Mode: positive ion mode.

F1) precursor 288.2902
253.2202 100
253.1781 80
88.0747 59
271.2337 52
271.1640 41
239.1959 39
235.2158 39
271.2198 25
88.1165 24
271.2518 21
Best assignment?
Low-mass fragments fit 88.0747 C4H10NO+. No confident formula. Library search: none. Observed at 1.6 min.

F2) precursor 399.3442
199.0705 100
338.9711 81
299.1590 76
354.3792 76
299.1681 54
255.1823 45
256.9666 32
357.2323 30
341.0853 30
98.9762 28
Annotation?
Composition C27H44NO+; not identified further. The selected precursor is its M+1 isotope peak. Observed at 4.9 min.

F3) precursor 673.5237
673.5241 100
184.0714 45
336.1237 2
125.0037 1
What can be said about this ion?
Composition C37H74N2O6P+; not identified further. A better scan would help confirm this. Observed at 4.4 min.

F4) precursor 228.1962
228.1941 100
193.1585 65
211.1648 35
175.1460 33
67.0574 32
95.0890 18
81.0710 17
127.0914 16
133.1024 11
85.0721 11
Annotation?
Low-mass fragments fit 81.0710 C6H9+. No confident formula. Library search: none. Observed at 3.0 min.

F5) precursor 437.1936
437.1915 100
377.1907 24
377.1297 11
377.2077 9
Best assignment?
Best ion formula, uncertain: C24H30NaO6+. A better scan would help confirm this. Observed at 2.2 min.

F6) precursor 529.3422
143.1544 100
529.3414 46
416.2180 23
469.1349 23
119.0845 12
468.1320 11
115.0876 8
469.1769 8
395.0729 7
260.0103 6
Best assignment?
Low-mass fragments fit 143.1544 C8H19N2+, 115.0876 C5H11N2O+. No confident formula. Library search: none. Observed at 0.7 min.

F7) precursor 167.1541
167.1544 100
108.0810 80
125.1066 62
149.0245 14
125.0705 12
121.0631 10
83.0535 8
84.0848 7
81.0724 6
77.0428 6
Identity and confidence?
Best ion formula, uncertain: C10H19N2+. The call may need more than this one scan. (p = 0.69). Observed at 0.1 min.
Peak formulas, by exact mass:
  108.0810 C7H10N+
  125.1066 C7H13N2+
  167.1544 C10H19N2+ (precursor)

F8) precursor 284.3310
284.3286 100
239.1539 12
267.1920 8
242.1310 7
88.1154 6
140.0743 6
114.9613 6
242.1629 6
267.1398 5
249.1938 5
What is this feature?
No confident formula. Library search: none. Observed at 1.6 min.

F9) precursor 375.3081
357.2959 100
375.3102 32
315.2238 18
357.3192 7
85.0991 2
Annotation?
Composition C21H43O5+; not identified further. A better scan would help confirm this. Observed at 2.5 min.

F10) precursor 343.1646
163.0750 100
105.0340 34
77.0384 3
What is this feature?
Likely formula C19H22N2O4 ([M+H]+, ion C19H23N2O4+). (p = 0.79). Observed at 0.9 min.
Peak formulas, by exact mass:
  105.0340 C7H5O+
  163.0750 C10H11O2+

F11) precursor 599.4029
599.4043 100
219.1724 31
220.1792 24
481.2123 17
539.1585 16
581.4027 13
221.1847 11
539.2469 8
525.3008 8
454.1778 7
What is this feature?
No confident formula. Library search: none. Observed at 3.2 min.

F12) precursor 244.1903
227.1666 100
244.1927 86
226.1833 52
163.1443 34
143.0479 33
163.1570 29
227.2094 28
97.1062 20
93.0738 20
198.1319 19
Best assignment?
Composition C13H26NO3+; not identified further. Observed at 3.2 min.

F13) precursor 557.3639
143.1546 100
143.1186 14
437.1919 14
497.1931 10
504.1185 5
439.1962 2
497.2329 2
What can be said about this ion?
Low-mass fragments fit 143.1546 C8H19N2+, 143.1186 C7H15N2O+. No confident formula. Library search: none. Observed at 0.6 min.

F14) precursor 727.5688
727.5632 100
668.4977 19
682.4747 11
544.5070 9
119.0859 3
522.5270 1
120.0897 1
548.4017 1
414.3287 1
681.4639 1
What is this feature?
Precursor loses C3H9N to 668.4977. Low-mass fragments fit 119.0859 C9H11+. No confident formula. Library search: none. Observed at 6.0 min.

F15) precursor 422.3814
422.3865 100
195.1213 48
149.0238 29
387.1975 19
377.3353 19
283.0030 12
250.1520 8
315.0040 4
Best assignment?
Best ion formula, uncertain: C23H52NO5+. A better scan would help confirm this. Observed at 2.1 min.

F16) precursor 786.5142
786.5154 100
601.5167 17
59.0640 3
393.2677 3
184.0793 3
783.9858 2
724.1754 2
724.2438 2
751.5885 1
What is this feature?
Best ion formula, uncertain: C46H68N5O6+. This ion alone may not settle the call. (p = 0.83). Observed at 4.2 min.
Peak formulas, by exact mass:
  393.2677 C24H33N4O+
  601.5167 C40H65N4+
  786.5154 C46H68N5O6+ (precursor)

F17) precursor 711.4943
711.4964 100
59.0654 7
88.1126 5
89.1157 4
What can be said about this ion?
Best ion formula, uncertain: C40H72O8P+. This ion alone may not settle the call. Observed at 5.0 min.

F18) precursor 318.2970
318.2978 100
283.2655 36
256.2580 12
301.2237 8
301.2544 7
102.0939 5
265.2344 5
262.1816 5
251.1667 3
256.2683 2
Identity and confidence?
Best ion formula, uncertain: C18H40NO3+. A better scan would help confirm this. Observed at 1.0 min.

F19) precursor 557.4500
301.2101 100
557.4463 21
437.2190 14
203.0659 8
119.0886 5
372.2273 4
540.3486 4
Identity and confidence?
Tentative formulas, best first: C31H61N2O6+ 0.13. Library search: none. Observed at 2.2 min.

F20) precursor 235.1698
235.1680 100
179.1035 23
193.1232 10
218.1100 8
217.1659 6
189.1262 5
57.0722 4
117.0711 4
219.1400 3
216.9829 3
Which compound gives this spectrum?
Best ion formula, uncertain: C15H23O2+. Observed at 3.8 min.

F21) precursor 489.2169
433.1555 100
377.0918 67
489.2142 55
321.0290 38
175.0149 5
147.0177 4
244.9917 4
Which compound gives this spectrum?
Best ion formula, uncertain: C23H39O7P2+. This ion alone may not settle the call. (p = 0.66). Observed at 2.1 min.
Peak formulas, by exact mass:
  175.0149 C6H8O4P+
  321.0290 C11H15O7P2+
  377.0918 C15H23O7P2+
  433.1555 C19H31O7P2+
  489.2142 C23H39O7P2+ (precursor)

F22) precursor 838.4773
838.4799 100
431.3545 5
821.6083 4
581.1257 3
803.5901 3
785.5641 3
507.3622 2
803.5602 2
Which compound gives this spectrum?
Best ion formula, uncertain: C48H69KN3O7+. This ion alone may not settle the call. Observed at 5.3 min.

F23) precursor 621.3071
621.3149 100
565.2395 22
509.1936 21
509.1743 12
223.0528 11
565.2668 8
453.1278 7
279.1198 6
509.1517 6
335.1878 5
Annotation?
Best ion formula, uncertain: C33H51O7P2+. The call may need more than this one scan. Observed at 5.9 min.

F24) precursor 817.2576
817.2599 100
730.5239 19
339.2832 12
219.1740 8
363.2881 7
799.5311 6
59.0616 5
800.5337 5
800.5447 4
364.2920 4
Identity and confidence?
Low-mass fragments fit 59.0616 C2H7N2+. No confident formula. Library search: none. Observed at 5.5 min.

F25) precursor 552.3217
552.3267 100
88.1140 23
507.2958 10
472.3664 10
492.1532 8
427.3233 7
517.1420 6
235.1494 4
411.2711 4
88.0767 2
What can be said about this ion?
Precursor loses SO3 to 472.3664. Low-mass fragments fit 88.0767 C4H10NO+. No confident formula. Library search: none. Observed at 1.8 min.

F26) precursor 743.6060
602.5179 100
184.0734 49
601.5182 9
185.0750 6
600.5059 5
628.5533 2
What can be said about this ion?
Likely the lipid SM 37:2;O2 (C42H83N2O6P, [M+H]+). A better scan would help confirm this. (p = 0.84). Observed at 6.3 min.
Peak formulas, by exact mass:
  184.0734 C5H15NO4P+

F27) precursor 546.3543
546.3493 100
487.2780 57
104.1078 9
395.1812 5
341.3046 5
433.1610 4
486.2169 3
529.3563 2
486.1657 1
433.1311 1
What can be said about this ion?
Tentatively the lipid LPC 18:0 (C26H54NO7P, [M+Na]+). (p = 0.68). Observed at 2.3 min.
Peak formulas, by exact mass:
  104.1078 C5H14NO+
  341.3046 C21H41O3+
  487.2780 C23H45NaO7P+
  546.3493 C26H54NNaO7P+ (precursor)

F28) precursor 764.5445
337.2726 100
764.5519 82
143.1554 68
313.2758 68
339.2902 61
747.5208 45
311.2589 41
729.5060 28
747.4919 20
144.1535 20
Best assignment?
Precursor loses NH3 to 747.5208. Low-mass fragments fit 143.1554 C8H19N2+. No confident formula. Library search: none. Observed at 5.1 min.

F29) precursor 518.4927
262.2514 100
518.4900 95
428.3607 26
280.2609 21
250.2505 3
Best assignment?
Likely formula C34H65NO3 ([M+H-H2O]+, ion C34H64NO2+). A better scan would help confirm this. (p = 0.90). Observed at 6.3 min.
Peak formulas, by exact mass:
  262.2514 C18H32N+
  518.4900 C34H64NO2+ (precursor)

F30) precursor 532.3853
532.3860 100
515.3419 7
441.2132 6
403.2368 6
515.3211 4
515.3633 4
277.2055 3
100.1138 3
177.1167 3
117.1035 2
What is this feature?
Precursor loses NH3 to 515.3633. Low-mass fragments fit 117.1035 C5H13N2O+. No confident formula. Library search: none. Observed at 1.1 min.

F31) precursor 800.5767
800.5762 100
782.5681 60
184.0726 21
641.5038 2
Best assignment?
Tentatively the lipid PC 36:3;O (C44H82NO9P, [M+H]+). (p = 0.59). Observed at 4.4 min.
Peak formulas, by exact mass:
  184.0726 C5H15NO4P+
  782.5681 C44H81NO8P+
  800.5762 C44H83NO9P+ (precursor)

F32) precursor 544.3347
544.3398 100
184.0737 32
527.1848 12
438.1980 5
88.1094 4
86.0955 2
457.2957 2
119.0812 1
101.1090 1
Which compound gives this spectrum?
Tentatively the lipid LPC 20:4 (C28H50NO7P, [M+H]+). (p = 0.55). Observed at 1.2 min.
Peak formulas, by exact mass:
  86.0955 C5H12N+
  184.0737 C5H15NO4P+
  544.3398 C28H51NO7P+ (precursor)

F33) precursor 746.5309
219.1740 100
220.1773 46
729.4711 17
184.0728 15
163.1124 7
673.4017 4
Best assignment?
Best ion formula, uncertain: C47H72NO6+. (p = 0.61). Observed at 4.1 min.
Peak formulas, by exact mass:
  163.1124 C11H15O+
  184.0728 C9H12O4+•
  219.1740 C15H23O+

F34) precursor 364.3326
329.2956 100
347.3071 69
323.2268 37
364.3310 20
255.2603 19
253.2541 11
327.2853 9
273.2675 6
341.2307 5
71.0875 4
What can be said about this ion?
Precursor loses NH3 to 347.3071, H2O + NH3 to 329.2956. No confident formula. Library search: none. Observed at 3.1 min.

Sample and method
Species: Homo sapiens
Method: positive ion mode
Material: white adipose tissue
Treatment: vehicle control (untreated)
Dataset: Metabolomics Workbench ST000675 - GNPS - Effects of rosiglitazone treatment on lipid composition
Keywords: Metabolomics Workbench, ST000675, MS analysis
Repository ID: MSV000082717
